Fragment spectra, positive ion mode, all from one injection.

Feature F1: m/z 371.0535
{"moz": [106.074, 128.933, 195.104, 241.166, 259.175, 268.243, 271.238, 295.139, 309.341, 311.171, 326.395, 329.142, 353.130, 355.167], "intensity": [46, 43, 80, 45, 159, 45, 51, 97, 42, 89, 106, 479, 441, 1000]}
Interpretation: Reads as metal adduct ion. This scan alone may not settle the call. (p = 0.76). Retention time: 24.0 min.

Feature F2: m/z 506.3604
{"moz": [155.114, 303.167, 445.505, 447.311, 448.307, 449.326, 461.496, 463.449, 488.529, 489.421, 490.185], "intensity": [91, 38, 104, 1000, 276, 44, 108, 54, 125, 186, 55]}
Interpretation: Probably LPC O-18:2, C26H52NO6P, as [M+H]+. This scan alone may not settle the call. (p = 0.86). Retention time: 23.9 min.

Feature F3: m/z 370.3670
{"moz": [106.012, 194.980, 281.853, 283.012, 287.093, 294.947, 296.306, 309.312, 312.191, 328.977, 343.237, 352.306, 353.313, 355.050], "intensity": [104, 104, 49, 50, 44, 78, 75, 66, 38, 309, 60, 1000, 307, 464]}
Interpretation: Tentative composition C23H48NO2+. Much of the strong signal is not assigned to this ion. Retention time: 24.1 min.

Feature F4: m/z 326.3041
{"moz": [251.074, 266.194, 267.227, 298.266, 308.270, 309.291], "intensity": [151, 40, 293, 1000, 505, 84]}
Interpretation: Tentative composition C20H40NO2+. Much of the strong signal is not assigned to this ion. Retention time: 23.9 min.

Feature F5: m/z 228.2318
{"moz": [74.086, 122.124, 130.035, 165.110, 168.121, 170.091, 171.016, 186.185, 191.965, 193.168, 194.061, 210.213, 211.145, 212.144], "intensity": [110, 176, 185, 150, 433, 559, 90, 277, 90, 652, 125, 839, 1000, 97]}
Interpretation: Tentative composition C14H30NO+. Much of the strong signal is not assigned to this ion. Retention time: 23.9 min.

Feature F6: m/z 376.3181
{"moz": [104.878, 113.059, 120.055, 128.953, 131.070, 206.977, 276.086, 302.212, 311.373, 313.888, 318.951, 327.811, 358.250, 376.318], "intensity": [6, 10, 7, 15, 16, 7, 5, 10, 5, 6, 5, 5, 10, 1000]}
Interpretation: Tentative composition C22H43NNaO2+. This ion alone may not settle the call. Retention time: 24.2 min.

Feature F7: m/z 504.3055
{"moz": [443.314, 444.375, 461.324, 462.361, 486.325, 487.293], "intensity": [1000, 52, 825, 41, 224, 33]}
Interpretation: Ion formula C23H48NNaO7P+; adduct and structure open. This scan alone may not settle the call. Much of the strong signal is not assigned to this ion. Retention time: 24.1 min.

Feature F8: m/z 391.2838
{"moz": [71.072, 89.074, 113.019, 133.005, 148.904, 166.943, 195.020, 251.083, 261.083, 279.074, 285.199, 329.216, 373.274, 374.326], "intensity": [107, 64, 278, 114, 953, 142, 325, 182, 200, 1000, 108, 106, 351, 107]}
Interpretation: Tentative composition C24H39O4+. Much of the strong signal is not assigned to this ion. Retention time: 24.1 min.

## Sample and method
Sample origin: Homo sapiens
Instrument: LTQ Orbitrap Velos
Preparation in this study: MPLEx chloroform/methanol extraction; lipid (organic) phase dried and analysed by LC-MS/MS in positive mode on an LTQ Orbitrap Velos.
Method: lipidomics, positive mode
Material: Calu-3 2B4 cells
Time: 0 hours
Treatment: mock infection
Data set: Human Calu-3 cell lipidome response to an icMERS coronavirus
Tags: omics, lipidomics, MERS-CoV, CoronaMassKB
